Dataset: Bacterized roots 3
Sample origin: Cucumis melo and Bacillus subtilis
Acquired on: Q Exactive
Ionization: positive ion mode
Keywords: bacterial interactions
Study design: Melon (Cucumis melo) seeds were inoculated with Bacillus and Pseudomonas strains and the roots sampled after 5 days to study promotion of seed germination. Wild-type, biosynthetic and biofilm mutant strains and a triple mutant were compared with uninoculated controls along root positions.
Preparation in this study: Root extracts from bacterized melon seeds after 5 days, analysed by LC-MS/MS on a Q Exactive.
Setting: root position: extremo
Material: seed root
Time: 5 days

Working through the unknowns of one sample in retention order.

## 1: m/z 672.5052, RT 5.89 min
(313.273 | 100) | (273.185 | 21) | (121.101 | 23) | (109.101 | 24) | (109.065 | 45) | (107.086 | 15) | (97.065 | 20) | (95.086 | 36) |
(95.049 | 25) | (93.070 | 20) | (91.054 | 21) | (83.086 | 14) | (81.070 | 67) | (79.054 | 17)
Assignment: C37H70NO9+; most likely C37H66O9 as [M+NH4]+. No structure assigned.
Assigned peaks: m/z 79.054 C6H7+ | m/z 81.070 C6H9+ | m/z 83.086 C6H11+ | m/z 91.054 C7H7+ | m/z 93.070 C7H9+ | m/z 95.049 C6H7O+ | m/z 95.086 C7H11+ | m/z 97.065 C6H9O+ | m/z 107.086 C8H11+ | m/z 109.065 C7H9O+ | m/z 109.101 C8H13+ | m/z 273.185 C18H25O2+ | m/z 313.273 C19H37O3+

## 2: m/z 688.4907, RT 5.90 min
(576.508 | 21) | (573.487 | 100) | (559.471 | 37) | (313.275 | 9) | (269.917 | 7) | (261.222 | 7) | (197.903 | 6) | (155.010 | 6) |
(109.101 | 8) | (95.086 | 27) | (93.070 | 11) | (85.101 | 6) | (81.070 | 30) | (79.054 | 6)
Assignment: Ion formula probably C37H71NO8P+. Class: Glycerophospholipids. This scan alone may not settle the call.
Assigned peaks: m/z 79.054 C6H7+ | m/z 81.070 C6H9+ | m/z 85.101 C6H13+ | m/z 93.070 C7H9+ | m/z 95.086 C7H11+ | m/z 109.101 C8H13+ | m/z 155.010 C3H8O5P+ | m/z 261.222 C18H29O+ | m/z 313.275 C19H37O3+ | m/z 559.471 C36H63O4+

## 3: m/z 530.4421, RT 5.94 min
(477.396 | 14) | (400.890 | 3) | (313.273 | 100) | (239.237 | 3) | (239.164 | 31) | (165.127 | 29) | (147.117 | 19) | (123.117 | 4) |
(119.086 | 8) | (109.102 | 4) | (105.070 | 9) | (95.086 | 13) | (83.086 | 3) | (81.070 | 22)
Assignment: Formula candidates: C30H60NO6+, score 0.89. If right, neutral C30H56O6, [M+NH4]+. Under C30H60NO6+: fragments: 477.396 C30H53O4+, 313.273 C19H37O3+, 239.164 C14H23O3+, 165.127 C11H17O+, 147.117 C11H15+, 123.117 C9H15+, 119.086 C9H11+, 105.070 C8H9+, 95.086 C7H11+, 81.070 C6H9+.

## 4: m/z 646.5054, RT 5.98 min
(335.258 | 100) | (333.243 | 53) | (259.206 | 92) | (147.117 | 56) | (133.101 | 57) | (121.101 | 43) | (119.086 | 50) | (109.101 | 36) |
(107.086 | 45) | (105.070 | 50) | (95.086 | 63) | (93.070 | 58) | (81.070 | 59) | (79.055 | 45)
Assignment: Ion formula probably C39H68NO6+.
Assigned peaks: m/z 79.055 C6H7+ | m/z 81.070 C6H9+ | m/z 93.070 C7H9+ | m/z 95.086 C7H11+ | m/z 105.070 C8H9+ | m/z 107.086 C8H11+ | m/z 109.101 C8H13+ | m/z 119.086 C9H11+ | m/z 147.117 C11H15+ | m/z 259.206 C18H27O+ | m/z 333.243 C21H33O3+ | m/z 335.258 C21H35O3+

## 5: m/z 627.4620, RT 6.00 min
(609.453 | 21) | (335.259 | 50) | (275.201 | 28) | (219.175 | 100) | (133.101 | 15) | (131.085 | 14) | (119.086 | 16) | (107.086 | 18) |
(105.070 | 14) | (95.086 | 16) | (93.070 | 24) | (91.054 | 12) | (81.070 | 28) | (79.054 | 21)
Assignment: Ion formula probably C39H63O6+. This scan alone may not settle the call.
Assigned peaks: m/z 79.054 C6H7+ | m/z 81.070 C6H9+ | m/z 91.054 C7H7+ | m/z 93.070 C7H9+ | m/z 95.086 C7H11+ | m/z 105.070 C8H9+ | m/z 107.086 C8H11+ | m/z 119.086 C9H11+ | m/z 131.085 C10H11+ | m/z 219.175 C15H23O+ | m/z 275.201 C18H27O2+ | m/z 335.259 C21H35O3+ | m/z 609.453 C39H61O5+ (loss of H2O)

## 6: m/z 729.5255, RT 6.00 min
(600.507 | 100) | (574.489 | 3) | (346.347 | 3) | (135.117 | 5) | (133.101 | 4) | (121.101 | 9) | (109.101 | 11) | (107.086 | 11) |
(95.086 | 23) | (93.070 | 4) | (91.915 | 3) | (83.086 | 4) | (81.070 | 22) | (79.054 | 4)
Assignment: Ion formula probably C40H75NO8P+. What was isolated is the M+1 isotope of that ion.

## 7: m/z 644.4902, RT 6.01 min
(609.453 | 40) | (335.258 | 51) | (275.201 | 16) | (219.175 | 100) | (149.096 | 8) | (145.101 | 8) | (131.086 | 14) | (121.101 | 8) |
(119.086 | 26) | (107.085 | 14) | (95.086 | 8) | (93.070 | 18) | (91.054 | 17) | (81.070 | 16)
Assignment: C39H66NO6+; most likely C39H62O6 as [M+NH4]+. No structure assigned.
Assigned peaks: m/z 81.070 C6H9+ | m/z 91.054 C7H7+ | m/z 93.070 C7H9+ | m/z 95.086 C7H11+ | m/z 107.085 C8H11+ | m/z 119.086 C9H11+ | m/z 131.086 C10H11+ | m/z 145.101 C11H13+ | m/z 149.096 C10H13O+ | m/z 219.175 C15H23O+ | m/z 275.201 C18H27O2+ | m/z 335.258 C21H35O3+ | m/z 609.453 C39H61O5+ (loss of H2O + NH3)
Candidates for C39H62O6 [M+NH4]+, with the chance of each: CCC=CCC=CCC=CCCCCCCCC(=O)OCC(CO)OC(=O)CCCCCCCC1C=CC(=O)C1CC=CCC (in silico), p=5% | CCC=CCC=CCC=CCCCCCCCC(=O)OC(CO)COC(=O)CCCCCCCC1C=CC(=O)C1CC=CCC (in silico), p=4% | CCC=CCC=CCC=CCCCCCCCC(=O)OCC(O)COC(=O)CCCCCCCC1C=CC(=O)C1CC=CCC (in silico), p=3% | something else, p=88%

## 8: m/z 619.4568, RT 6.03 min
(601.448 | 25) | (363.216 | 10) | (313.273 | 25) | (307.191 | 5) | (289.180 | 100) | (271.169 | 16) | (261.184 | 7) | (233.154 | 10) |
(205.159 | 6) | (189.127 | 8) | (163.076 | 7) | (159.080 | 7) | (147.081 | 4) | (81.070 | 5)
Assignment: Ion formula probably C37H63O7+.
Assigned peaks: m/z 81.070 C6H9+ | m/z 159.080 C11H11O+ | m/z 163.076 C10H11O2+ | m/z 189.127 C13H17O+ | m/z 205.159 C14H21O+ | m/z 233.154 C15H21O2+ | m/z 261.184 C17H25O2+ | m/z 271.169 C18H23O2+ | m/z 289.180 C18H25O3+ | m/z 307.191 C18H27O4+ | m/z 313.273 C19H37O3+ | m/z 363.216 C21H31O5+ | m/z 601.448 C37H61O6+ (loss of H2O)

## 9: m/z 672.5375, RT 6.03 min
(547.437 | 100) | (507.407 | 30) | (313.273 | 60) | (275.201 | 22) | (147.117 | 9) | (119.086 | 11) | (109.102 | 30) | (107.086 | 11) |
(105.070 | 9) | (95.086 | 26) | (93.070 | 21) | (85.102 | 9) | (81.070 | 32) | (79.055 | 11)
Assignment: C38H74NO8+; most likely C38H70O8 as [M+NH4]+. No structure assigned.
Assigned peaks: m/z 79.055 C6H7+ | m/z 81.070 C6H9+ | m/z 85.102 C6H13+ | m/z 93.070 C7H9+ | m/z 95.086 C7H11+ | m/z 105.070 C8H9+ | m/z 107.086 C8H11+ | m/z 109.102 C8H13+ | m/z 119.086 C9H11+ | m/z 147.117 C11H15+ | m/z 275.201 C18H27O2+ | m/z 313.273 C19H37O3+

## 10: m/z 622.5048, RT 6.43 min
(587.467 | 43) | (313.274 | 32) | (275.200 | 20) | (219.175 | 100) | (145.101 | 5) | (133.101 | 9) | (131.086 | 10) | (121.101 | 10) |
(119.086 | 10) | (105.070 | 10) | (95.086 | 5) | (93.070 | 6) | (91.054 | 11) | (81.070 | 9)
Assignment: Ion formula probably C37H68NO6+.
Assigned peaks: m/z 81.070 C6H9+ | m/z 91.054 C7H7+ | m/z 93.070 C7H9+ | m/z 95.086 C7H11+ | m/z 105.070 C8H9+ | m/z 119.086 C9H11+ | m/z 131.086 C10H11+ | m/z 145.101 C11H13+ | m/z 219.175 C15H23O+ | m/z 275.200 C18H27O2+ | m/z 313.274 C19H37O3+ | m/z 587.467 C37H63O5+ (loss of H2O + NH3)
